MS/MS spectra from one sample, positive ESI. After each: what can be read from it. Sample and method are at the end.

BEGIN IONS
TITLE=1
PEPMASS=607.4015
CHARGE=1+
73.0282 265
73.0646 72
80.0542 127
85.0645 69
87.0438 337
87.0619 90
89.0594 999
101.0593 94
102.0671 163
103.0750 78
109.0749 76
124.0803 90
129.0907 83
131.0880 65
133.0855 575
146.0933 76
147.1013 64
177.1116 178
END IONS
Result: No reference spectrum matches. Ranked ion formulas (unconfirmed): C31H59O11+ (80% of fragment height). Low-mass fragments fit 147.1013 C7H15O3+, 133.0855 C6H13O3+, 129.0907 C7H13O2+, 103.0750 C5H11O2+, 101.0593 C5H9O2+, 89.0594 C4H9O2+, 87.0438 C4H7O2+, 85.0645 C5H9O+, 73.0646 C4H9O+, 73.0282 C3H5O2+. Possible markers: 133.0855 (polyethylene glycol unit), 89.0594 (polyethylene glycol unit). Elutes at 1676 s.

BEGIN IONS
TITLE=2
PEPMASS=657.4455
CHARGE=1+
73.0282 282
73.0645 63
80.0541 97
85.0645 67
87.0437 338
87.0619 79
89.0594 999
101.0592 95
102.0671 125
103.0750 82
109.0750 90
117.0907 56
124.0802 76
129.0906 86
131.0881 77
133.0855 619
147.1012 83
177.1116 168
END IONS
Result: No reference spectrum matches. No formula scored well. Low-mass fragments fit 147.1012 C7H15O3+, 133.0855 C6H13O3+, 129.0906 C7H13O2+, 117.0907 C6H13O2+, 103.0750 C5H11O2+, 101.0592 C5H9O2+, 89.0594 C4H9O2+, 87.0437 C4H7O2+, 85.0645 C5H9O+, 73.0645 C4H9O+, 73.0282 C3H5O2+. Possible markers: 133.0855 (polyethylene glycol unit), 89.0594 (polyethylene glycol unit). Elutes at 1677 s.

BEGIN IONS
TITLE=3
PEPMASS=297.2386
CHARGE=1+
57.0697 88 C4H9+
59.0489 547 C3H7O+
60.0442 48
69.0696 75 C5H9+
73.0281 114 C3H5O2+
81.0696 68 C6H9+
87.0438 139 C4H7O2+
89.0594 55
101.0594 54 C5H9O2+ (C11H25NaO lost)
107.0852 48 C8H11+ (C8H23NaO3 lost)
109.1008 73 C8H13+ (C8H21NaO3 lost)
117.0906 163 C6H13O2+ (C10H21NaO lost)
121.1007 57 C9H13+ (C7H21NaO3 lost)
202.0923 57
232.9265 59
281.0499 211
283.0300 90
297.2393 999 C16H34NaO3+ (precursor)
END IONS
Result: Best ion formula, uncertain: C16H34NaO3+. Another ion of the same compound would help confirm this. Confidence 0.71. Elutes at 1678 s.

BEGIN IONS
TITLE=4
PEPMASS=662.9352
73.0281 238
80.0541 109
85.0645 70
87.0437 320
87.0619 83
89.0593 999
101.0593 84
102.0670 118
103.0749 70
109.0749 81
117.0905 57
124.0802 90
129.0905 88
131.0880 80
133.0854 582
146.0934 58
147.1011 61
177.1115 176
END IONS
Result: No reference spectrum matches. No formula scored well. Low-mass fragments fit 147.1011 C7H15O3+, 133.0854 C6H13O3+, 129.0905 C7H13O2+, 117.0905 C6H13O2+, 103.0749 C5H11O2+, 101.0593 C5H9O2+, 89.0593 C4H9O2+, 87.0437 C4H7O2+, 85.0645 C5H9O+, 73.0281 C3H5O2+. Possible markers: 133.0854 (polyethylene glycol unit), 89.0593 (polyethylene glycol unit). Elutes at 1679 s.

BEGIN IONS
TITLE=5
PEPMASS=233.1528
57.0697 198 C4H9+ (C11H12O2 lost)
59.0490 164 C3H7O+ (C12H14O lost)
81.0696 133 C6H9+ (C9H12O2 lost)
95.0852 129 C7H11+ (C8H10O2 lost)
145.1009 376 C11H13+ (C4H8O2 lost)
157.1007 192 C12H13+ (C3H8O2 lost)
159.0800 177 C11H11O+ (C4H10O lost)
173.0806 155
173.0956 208 C12H13O+ (C3H8O lost)
173.1320 211 C13H17+ (C2H4O2 lost)
175.1113 221 C12H15O+ (C3H6O lost)
187.1473 148 C14H19+ (CH2O2 lost)
191.1423 129 C13H19O+ (C2H2O lost)
205.0737 166
210.9497 215
215.1423 411 C15H19O+ (H2O lost)
217.1065 442
233.1532 999 C15H21O2+ (precursor)
END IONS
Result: Ion formula C15H21O2+; adduct and structure open. Confidence 1.00. Elutes at 1680 s.

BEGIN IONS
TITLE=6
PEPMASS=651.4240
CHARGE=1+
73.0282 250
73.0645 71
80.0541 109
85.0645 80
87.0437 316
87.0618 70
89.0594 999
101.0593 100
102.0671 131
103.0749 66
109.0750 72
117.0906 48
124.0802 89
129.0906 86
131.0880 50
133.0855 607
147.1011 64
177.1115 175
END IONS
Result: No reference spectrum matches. Ranked ion formulas (unconfirmed): C35H64NaO7S+ (81% of fragment height). Low-mass fragments fit 147.1011 C7H15O3+, 133.0855 C6H13O3+, 129.0906 C7H13O2+, 103.0749 C5H11O2+, 101.0593 C5H9O2+, 89.0594 C4H9O2+, 87.0437 C4H7O2+, 85.0645 C5H9O+, 73.0645 C4H9O+, 73.0282 C3H5O2+. Possible markers: 133.0855 (polyethylene glycol unit), 89.0594 (polyethylene glycol unit). Elutes at 1680 s.

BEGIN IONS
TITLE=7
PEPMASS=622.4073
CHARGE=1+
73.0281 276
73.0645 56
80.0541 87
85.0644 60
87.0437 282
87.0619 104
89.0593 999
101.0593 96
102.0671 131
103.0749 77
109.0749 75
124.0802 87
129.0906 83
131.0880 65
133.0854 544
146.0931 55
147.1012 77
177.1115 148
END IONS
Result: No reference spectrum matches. No formula scored well. Low-mass fragments fit 147.1012 C7H15O3+, 133.0854 C6H13O3+, 129.0906 C7H13O2+, 103.0749 C5H11O2+, 101.0593 C5H9O2+, 89.0593 C4H9O2+, 87.0437 C4H7O2+, 85.0644 C5H9O+, 73.0645 C4H9O+, 73.0281 C3H5O2+. Possible markers: 133.0854 (polyethylene glycol unit), 89.0593 (polyethylene glycol unit). Elutes at 1680 s.

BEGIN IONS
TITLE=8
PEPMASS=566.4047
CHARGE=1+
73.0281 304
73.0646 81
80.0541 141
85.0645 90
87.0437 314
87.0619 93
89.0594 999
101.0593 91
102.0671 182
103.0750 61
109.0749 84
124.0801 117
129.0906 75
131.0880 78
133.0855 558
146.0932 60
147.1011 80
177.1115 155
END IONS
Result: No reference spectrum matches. Ranked ion formulas (unconfirmed): C32H56NO7+ (79% of fragment height). Low-mass fragments fit 147.1011 C7H15O3+, 133.0855 C6H13O3+, 129.0906 C7H13O2+, 103.0750 C5H11O2+, 101.0593 C5H9O2+, 89.0594 C4H9O2+, 87.0437 C4H7O2+, 85.0645 C5H9O+, 73.0646 C4H9O+, 73.0281 C3H5O2+. Possible markers: 133.0855 (polyethylene glycol unit), 89.0594 (polyethylene glycol unit). Elutes at 1681 s.

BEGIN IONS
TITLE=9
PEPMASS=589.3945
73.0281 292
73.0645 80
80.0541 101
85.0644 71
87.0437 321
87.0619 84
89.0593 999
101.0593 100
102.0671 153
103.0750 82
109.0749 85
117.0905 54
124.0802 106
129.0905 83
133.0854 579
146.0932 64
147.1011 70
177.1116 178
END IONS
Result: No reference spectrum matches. Ranked ion formulas (unconfirmed): C30H58N2O7P+ (81% of fragment height). Low-mass fragments fit 147.1011 C7H15O3+, 133.0854 C6H13O3+, 129.0905 C7H13O2+, 117.0905 C6H13O2+, 103.0750 C5H11O2+, 101.0593 C5H9O2+, 89.0593 C4H9O2+, 87.0437 C4H7O2+, 85.0644 C5H9O+, 73.0645 C4H9O+, 73.0281 C3H5O2+. Possible markers: 133.0854 (polyethylene glycol unit), 89.0593 (polyethylene glycol unit). Elutes at 1681 s.

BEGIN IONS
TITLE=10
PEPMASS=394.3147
57.0697 239 C4H9+
59.0489 176 C3H7O+
69.0697 61 C5H9+
71.0852 218 C5H11+
74.0962 289
75.0995 58
85.1008 147 C6H13+
87.0437 476 C4H7O2+
89.0593 477 C4H9O2+
101.0594 51 C5H9O2+
133.0855 278 C6H13O3+
151.0962 61 C6H15O4+
177.1115 44 C8H17O4+
195.1220 357 C8H19O5+ (C12H25NO lost)
199.1687 65 C12H23O2+ (C8H21NO4 lost)
227.1999 999
228.2032 78
349.2929 75 C19H41O5+ (CH3NO lost)
END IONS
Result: Best ion formula, uncertain: C20H44NO6+. Confidence 0.84. Elutes at 1681 s.

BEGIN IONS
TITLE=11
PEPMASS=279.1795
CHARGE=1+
57.0333 81 C3H5O+
57.0697 360 C4H9+
59.0489 825 C3H7O+
60.0442 61
69.0697 77 C5H9+
71.0853 170 C5H11+
73.0281 82 C3H5O2+
74.0962 132
81.0696 72 C6H9+ (C7H18O6 lost)
85.1008 128 C6H13+ (C7H14O6 lost)
87.0437 922 C4H7O2+ (C9H20O4 lost)
89.0594 130 C4H9O2+ (C9H18O4 lost)
101.0592 287 C5H9O2+ (C8H18O4 lost)
107.0698 172 C4H11O3+ (C9H16O3 lost)
117.0906 81 C6H13O2+ (C7H14O4 lost)
149.0228 999
201.1632 59
255.8801 61
END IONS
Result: Ion formula C13H27O6+; adduct and structure open. Confidence 0.91. Elutes at 1682 s.

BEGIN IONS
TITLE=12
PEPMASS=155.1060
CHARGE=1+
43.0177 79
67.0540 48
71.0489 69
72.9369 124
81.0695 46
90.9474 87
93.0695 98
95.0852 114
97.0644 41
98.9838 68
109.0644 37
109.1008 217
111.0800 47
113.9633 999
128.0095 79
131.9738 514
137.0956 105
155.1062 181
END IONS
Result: Ion C9H15O2+, likely [M+H]+ of C9H14O2; structure open. Much of the strong signal is not assigned to this ion. Elutes at 1685 s.

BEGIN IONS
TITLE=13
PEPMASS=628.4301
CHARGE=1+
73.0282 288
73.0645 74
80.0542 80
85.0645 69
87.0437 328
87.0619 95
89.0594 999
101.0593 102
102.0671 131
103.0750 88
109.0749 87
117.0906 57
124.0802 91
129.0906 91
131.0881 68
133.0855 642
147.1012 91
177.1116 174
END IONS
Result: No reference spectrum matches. No formula scored well. Low-mass fragments fit 147.1012 C7H15O3+, 133.0855 C6H13O3+, 129.0906 C7H13O2+, 117.0906 C6H13O2+, 103.0750 C5H11O2+, 101.0593 C5H9O2+, 89.0594 C4H9O2+, 87.0437 C4H7O2+, 85.0645 C5H9O+, 73.0645 C4H9O+, 73.0282 C3H5O2+. Possible markers: 133.0855 (polyethylene glycol unit), 89.0594 (polyethylene glycol unit). Elutes at 1685 s.

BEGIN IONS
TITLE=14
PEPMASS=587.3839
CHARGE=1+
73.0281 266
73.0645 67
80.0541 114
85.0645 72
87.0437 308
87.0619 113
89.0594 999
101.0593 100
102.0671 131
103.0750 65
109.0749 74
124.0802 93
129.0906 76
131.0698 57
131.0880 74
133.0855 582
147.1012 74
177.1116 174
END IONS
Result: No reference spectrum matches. No formula scored well. Low-mass fragments fit 147.1012 C7H15O3+, 133.0855 C6H13O3+, 131.0698 C6H11O3+, 129.0906 C7H13O2+, 103.0750 C5H11O2+, 101.0593 C5H9O2+, 89.0594 C4H9O2+, 87.0437 C4H7O2+, 85.0645 C5H9O+, 73.0645 C4H9O+, 73.0281 C3H5O2+. Possible markers: 133.0855 (polyethylene glycol unit), 89.0594 (polyethylene glycol unit). Elutes at 1685 s.

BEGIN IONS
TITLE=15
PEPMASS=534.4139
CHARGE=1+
59.0490 290 C3H7O+
73.0282 375 C3H5O2+
80.0541 117
85.0644 65 C5H9O+
87.0437 275 C4H7O2+
87.0619 158
89.0594 999
101.0592 111 C5H9O2+
102.0672 175
103.0750 87 C5H11O2+
109.0750 112
109.1006 62 C8H13+
124.0802 134
129.0907 65 C7H13O2+
131.0884 75
133.0855 506
147.1012 75 C7H15O3+
177.1116 146
END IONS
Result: Best ion formula, uncertain: C32H56NO5+. Confidence 0.52. Elutes at 1687 s.

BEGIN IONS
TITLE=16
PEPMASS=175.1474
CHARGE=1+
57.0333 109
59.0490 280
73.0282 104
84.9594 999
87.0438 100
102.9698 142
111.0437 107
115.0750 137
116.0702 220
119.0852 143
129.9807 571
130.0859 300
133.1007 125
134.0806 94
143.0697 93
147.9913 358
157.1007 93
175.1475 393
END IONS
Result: Ion formula C13H19+; adduct and structure open. Another ion of the same compound would help confirm this. Much of the strong signal is not assigned to this ion. Elutes at 1687 s.

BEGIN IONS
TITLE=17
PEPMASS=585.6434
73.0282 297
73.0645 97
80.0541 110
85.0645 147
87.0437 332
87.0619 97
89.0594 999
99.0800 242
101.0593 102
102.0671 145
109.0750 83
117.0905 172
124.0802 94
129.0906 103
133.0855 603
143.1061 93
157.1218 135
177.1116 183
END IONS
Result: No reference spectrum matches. No formula scored well. Low-mass fragments fit 157.1218 C9H17O2+, 143.1061 C8H15O2+, 133.0855 C6H13O3+, 129.0906 C7H13O2+, 117.0905 C6H13O2+, 101.0593 C5H9O2+, 99.0800 C6H11O+, 89.0594 C4H9O2+, 87.0437 C4H7O2+, 85.0645 C5H9O+, 73.0645 C4H9O+, 73.0282 C3H5O2+. Possible markers: 133.0855 (polyethylene glycol unit), 89.0594 (polyethylene glycol unit). Elutes at 1691 s.

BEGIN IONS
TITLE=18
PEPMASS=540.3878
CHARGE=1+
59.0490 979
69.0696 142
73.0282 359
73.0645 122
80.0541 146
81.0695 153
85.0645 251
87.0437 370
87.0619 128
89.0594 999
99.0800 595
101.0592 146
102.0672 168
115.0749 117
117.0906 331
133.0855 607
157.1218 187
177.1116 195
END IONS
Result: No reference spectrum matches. Ranked ion formulas (unconfirmed): C30H54NO7+ (90% of fragment height). Assuming C30H54NO7+: main product ions: 157.1218 C9H17O2+, 117.0906 C6H13O2+, 115.0749 C6H11O2+, 101.0592 C5H9O2+, 99.0800 C6H11O+, 87.0437 C4H7O2+, 85.0645 C5H9O+, 81.0695 C6H9+, 73.0645 C4H9O+, 73.0282 C3H5O2+, 69.0696 C5H9+, 59.0490 C3H7O+. Elutes at 1693 s.

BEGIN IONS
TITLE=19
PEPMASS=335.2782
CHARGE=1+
57.0697 278 C4H9+
59.0489 54 C3H7O+
71.0853 259 C5H11+
85.1009 222 C6H13+
87.0437 64 C4H7O2+
89.0593 999
99.1165 33
107.0698 67 C4H11O3+
133.0854 287
151.0960 399 C6H15O4+ (C12H24O lost)
195.1220 43 C8H19O5+ (C10H20 lost)
228.2029 40
319.2834 38
END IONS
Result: [M+H]+ of C18H38O5; a weak lead is 2-[2-[2-(2-decoxyethoxy)ethoxy]ethoxy]ethanol, CCCCCCCCCCOCCOCCOCCOCCO or something close to it. Likely class: Organooxygen compounds. Confidence 0.68. Elutes at 1695 s.
Candidates for C18H38O5 [M+H]+, with the chance of each: 2-[2-[2-(2-decoxyethoxy)ethoxy]ethoxy]ethanol, CCCCCCCCCCOCCOCCOCCOCCO 68% | something else 32%

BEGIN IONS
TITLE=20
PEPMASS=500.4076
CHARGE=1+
59.0490 302 C3H7O+
69.0696 228 C5H9+
73.0281 396 C3H5O2+
81.0695 240 C6H9+
87.0437 339 C4H7O2+
87.0620 161
89.0593 999
93.0695 167 C7H9+
95.0853 205 C7H11+
102.0672 145
105.0695 167 C8H9+
109.1008 302 C8H13+
119.0852 213 C9H11+
133.0855 475
135.1165 161 C10H15+
147.1165 154 C11H15+
159.1165 148 C12H15+
203.1785 189 C15H23+
END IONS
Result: Ion C32H54NO3+, likely [M+NH4]+ of C32H50O3; structure open. Confidence 0.87. Elutes at 1695 s.

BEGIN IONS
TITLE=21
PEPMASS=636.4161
73.0282 258 C3H5O2+
73.0645 59 C4H9O+
80.0541 109
85.0645 66 C5H9O+
87.0437 300 C4H7O2+
87.0619 91
89.0593 999 C4H9O2+
101.0593 83 C5H9O2+
102.0671 119
103.0749 76 C5H11O2+
109.0749 71
117.0906 52 C6H13O2+
124.0802 83
129.0906 89 C7H13O2+
131.0880 73
133.0855 556 C6H13O3+
147.1011 74 C7H15O3+
177.1115 175 C8H17O4+
END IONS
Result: Best ion formula, uncertain: C28H62NO14+. This spectrum alone may not be enough to confirm it. Confidence 0.56. Elutes at 1698 s.
Candidates for C28H58O14 [M+NH4]+, with the chance of each: COCCOCCOCCOCCOCCOCCOCCOCCOCCOCCOCCOCCOCCOC 26% | something else 74%

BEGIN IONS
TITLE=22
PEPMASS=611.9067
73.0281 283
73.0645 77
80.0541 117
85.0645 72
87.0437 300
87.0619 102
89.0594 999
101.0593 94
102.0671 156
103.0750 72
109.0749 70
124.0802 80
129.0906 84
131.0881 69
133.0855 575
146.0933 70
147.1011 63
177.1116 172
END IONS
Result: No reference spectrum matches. No formula scored well. Low-mass fragments fit 147.1011 C7H15O3+, 133.0855 C6H13O3+, 129.0906 C7H13O2+, 103.0750 C5H11O2+, 101.0593 C5H9O2+, 89.0594 C4H9O2+, 87.0437 C4H7O2+, 85.0645 C5H9O+, 73.0645 C4H9O+, 73.0281 C3H5O2+. Possible markers: 133.0855 (polyethylene glycol unit), 89.0594 (polyethylene glycol unit). Elutes at 1702 s.

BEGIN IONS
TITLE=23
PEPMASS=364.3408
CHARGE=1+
57.0697 282 C4H9+
59.0490 135 C3H7O+
71.0853 259 C5H11+
74.0962 221
85.1009 198 C6H13+
87.0437 333 C4H7O2+
89.0594 999
90.0627 36
101.0593 41 C5H9O2+
107.0698 64 C4H11O3+
133.0855 326
134.0888 31
151.0960 461 C6H15O4+
169.0445 42
171.1374 89 C10H19O2+ (C10H27NO2 lost)
195.1223 57
319.2834 59 C18H39O4+ (C2H7N lost)
END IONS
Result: Best ion formula, uncertain: C20H46NO4+. Confidence 0.83. Elutes at 1703 s.

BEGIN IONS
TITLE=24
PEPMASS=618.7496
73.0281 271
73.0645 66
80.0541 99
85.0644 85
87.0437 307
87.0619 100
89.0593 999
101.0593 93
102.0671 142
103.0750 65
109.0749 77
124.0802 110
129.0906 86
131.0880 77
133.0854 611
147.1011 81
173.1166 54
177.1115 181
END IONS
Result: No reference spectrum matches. No formula scored well. Low-mass fragments fit 173.1166 C9H17O3+, 147.1011 C7H15O3+, 133.0854 C6H13O3+, 129.0906 C7H13O2+, 103.0750 C5H11O2+, 101.0593 C5H9O2+, 89.0593 C4H9O2+, 87.0437 C4H7O2+, 85.0644 C5H9O+, 73.0645 C4H9O+, 73.0281 C3H5O2+. Possible markers: 133.0854 (polyethylene glycol unit), 89.0593 (polyethylene glycol unit). Elutes at 1705 s.

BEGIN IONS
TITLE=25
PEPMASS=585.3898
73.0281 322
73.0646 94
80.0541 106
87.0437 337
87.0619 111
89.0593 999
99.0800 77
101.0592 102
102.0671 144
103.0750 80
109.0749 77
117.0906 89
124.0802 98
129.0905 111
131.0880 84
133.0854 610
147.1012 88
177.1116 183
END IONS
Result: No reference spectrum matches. No formula scored well. Low-mass fragments fit 147.1012 C7H15O3+, 133.0854 C6H13O3+, 129.0905 C7H13O2+, 117.0906 C6H13O2+, 103.0750 C5H11O2+, 101.0592 C5H9O2+, 99.0800 C6H11O+, 89.0593 C4H9O2+, 87.0437 C4H7O2+, 73.0646 C4H9O+, 73.0281 C3H5O2+. Possible markers: 133.0854 (polyethylene glycol unit), 89.0593 (polyethylene glycol unit). Elutes at 1707 s.

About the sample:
Organism: Archangium primigenium
Acquired on: Orbitrap Fusion
Run details: method: Orbitrap Fusion
Dataset: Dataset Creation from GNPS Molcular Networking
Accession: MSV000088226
